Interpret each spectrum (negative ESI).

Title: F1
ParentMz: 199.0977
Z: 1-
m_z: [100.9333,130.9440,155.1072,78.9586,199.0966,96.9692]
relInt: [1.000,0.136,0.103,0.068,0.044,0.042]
Tentative composition C10H15O4-. Much of the strong signal is not assigned to this ion. Retention 8.8 min. CE 35.

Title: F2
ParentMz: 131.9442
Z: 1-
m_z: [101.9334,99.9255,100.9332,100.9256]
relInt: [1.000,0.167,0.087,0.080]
Reads as inorganic or metal-containing ion. Confidence 0.80. Retention 8.8 min. CE 35.

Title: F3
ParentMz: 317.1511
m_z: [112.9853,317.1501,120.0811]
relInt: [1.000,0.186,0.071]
Tentative composition C17H21N2O4-. This scan alone may not settle the call. Much of the strong signal is not assigned to this ion. The spectrum may be mixed. Retention 8.8 min. CE 35.

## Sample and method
Organism or sample type: Homo sapiens
MS platform: Thermo Fusion Tribrid Orbitrap
Preparation in this study: Biopsies (~5 mg) homogenised in 80% methanol, centrifuged, dried, reconstituted in 15% acetonitrile; reversed-phase UPLC CSH C18 on Orbitrap Fusion Tribrid, untargeted LC-MS.
Study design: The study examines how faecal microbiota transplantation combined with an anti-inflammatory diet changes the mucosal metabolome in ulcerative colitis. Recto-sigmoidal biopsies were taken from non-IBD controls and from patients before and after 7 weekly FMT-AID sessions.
Run details: material: colon biopsy; clinical group: ulcerative colitis; treatment: after FMT-AID; factor: Post-FMT
Title: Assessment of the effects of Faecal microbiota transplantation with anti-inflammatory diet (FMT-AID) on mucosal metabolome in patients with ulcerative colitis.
